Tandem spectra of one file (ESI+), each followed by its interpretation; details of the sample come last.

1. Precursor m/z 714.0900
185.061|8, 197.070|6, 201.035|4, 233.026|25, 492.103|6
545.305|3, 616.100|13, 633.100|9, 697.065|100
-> Mass differences fit NH3 to 697.065. Main product ions: 697.065 C36H25O9S3+, 633.100 C36H25O7S2+, 233.026 C12H9O3S+. C36H28NO9S3+; most likely C36H24O9S3 as [M+NH4]+. No structure assigned. Estimated probability 0.75. It comes off at 630 s.
Candidates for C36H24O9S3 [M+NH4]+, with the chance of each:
O=S1(=O)c2ccc(cc2)Oc2ccc(cc2)S(=O)(=O)c2ccc(cc2)Oc2ccc(cc2)S(=O)(=O)c2ccc(cc2)Oc2ccc1cc2, p=0.30
O=S(=O)(c1ccc(Oc2ccccc2)cc1)c1ccc2c(c1)S(=O)(=O)c1cc(S(=O)(=O)c3ccc(Oc4ccccc4)cc3)ccc1O2 (in silico), p=0.03
something else, p=0.67

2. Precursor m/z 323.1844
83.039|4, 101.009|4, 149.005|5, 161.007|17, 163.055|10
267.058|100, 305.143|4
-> Ion formula probably C18H27O5+. This scan alone may not settle the call. Much of the strong signal is not assigned to this ion. It comes off at 639 s.

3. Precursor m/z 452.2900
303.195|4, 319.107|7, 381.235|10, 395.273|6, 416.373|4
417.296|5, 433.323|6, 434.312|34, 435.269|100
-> Ion formula probably C25H40NO6+. What was isolated is the M+2 isotope of that ion. It comes off at 648 s.

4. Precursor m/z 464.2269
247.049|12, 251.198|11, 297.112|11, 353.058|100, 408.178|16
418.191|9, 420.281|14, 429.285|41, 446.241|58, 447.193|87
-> Ion formula probably C24H34NO8+. This ion alone may not settle the call. Much of the strong signal is not assigned to this ion. It comes off at 613 s.

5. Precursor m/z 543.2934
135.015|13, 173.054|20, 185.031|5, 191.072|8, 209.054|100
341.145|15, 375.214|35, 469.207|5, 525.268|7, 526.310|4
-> Ion formula probably C31H43O8+. This scan alone may not settle the call. Much of the strong signal is not assigned to this ion. It comes off at 660 s.

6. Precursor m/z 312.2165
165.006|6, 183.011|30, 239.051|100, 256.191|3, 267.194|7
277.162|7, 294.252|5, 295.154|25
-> The ion is C17H30NO4+. This scan alone may not settle the call. Much of the strong signal is not assigned to this ion. It comes off at 616 s.

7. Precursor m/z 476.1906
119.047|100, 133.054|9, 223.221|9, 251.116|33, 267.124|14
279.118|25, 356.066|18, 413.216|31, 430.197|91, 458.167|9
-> Ion formula probably C24H30NO9+. This scan alone may not settle the call. It comes off at 616 s.

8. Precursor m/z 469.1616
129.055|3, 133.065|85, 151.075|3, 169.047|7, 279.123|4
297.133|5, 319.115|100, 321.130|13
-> Formula candidates: C27H26NaO6+ (96% of fragment height). It comes off at 607 s.

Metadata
Source: Homo sapiens
MS platform: LTQ Orbitrap Velos
Preparation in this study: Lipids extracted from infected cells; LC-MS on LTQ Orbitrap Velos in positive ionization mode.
Time: 60 h post-infection
Treatment: icSARS-CoV infection
Method: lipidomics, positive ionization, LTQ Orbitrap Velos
Strain: 2B4
Material: cells
Dose: MOI 5
Data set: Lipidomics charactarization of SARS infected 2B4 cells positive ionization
